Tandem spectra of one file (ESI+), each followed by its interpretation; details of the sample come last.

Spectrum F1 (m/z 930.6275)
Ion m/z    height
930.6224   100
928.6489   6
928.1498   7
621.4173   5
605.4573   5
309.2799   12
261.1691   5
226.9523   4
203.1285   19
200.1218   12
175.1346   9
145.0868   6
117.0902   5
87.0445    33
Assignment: By mass alone: 87.0445 C4H7O2+. Eluted at 620 s.

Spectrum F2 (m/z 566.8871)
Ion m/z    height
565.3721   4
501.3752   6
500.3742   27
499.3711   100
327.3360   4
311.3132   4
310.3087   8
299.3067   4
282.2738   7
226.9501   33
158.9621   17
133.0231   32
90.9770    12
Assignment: Likely inorganic or metal-containing ion. This scan alone may not settle the call. Eluted at 624 s.

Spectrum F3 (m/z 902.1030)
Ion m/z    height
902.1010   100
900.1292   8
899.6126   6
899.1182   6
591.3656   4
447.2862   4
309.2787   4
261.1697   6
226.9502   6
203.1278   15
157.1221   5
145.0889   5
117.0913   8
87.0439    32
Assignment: By mass alone: 157.1221 C9H17O2+, 117.0913 C6H13O2+, 87.0439 C4H7O2+. Eluted at 610 s.

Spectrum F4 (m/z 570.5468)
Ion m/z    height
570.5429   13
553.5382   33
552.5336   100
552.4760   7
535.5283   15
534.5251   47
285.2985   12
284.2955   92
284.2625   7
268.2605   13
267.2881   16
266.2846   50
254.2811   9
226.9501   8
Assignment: Precursor loses 2 H2O to 534.5251. Candidate ion formulas, none certain: C35H72NO4+ (50% of fragment height). If right, neutral C35H71NO4, [M+H]+. Under C35H72NO4+: fragment formulas: 552.5336 C35H70NO3+, 534.5251 C35H68NO2+, 284.2955 C18H38NO+, 266.2846 C18H36N+. Eluted at 612 s.

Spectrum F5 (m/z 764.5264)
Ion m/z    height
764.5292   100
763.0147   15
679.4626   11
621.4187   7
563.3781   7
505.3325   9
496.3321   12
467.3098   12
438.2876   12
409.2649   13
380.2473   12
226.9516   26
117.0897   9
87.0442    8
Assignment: By mass alone: 87.0442 C4H7O2+. Eluted at 649 s.

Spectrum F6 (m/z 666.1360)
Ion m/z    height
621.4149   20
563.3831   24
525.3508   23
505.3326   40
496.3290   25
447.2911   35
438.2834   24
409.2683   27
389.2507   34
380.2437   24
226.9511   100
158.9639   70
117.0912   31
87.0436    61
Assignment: By mass alone: 117.0912 C6H13O2+, 87.0436 C4H7O2+. Eluted at 652 s.

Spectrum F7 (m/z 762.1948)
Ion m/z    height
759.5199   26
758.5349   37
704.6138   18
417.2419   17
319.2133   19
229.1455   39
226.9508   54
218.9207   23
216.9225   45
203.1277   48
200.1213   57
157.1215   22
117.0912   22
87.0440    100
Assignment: By mass alone: 117.0912 C6H13O2+, 87.0440 C4H7O2+. Eluted at 621 s.

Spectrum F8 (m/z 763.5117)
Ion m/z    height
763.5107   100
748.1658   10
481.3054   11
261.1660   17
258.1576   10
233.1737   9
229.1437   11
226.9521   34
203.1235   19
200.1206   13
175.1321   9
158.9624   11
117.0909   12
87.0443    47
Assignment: By mass alone: 117.0909 C6H13O2+, 87.0443 C4H7O2+. Eluted at 626 s.

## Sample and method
Species: Mus musculus
Mass spectrometer: maXis
Study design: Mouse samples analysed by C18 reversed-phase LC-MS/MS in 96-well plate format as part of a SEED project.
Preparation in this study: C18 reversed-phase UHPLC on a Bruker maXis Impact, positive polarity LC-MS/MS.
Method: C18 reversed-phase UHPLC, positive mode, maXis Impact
Study: SEED - select analysis files
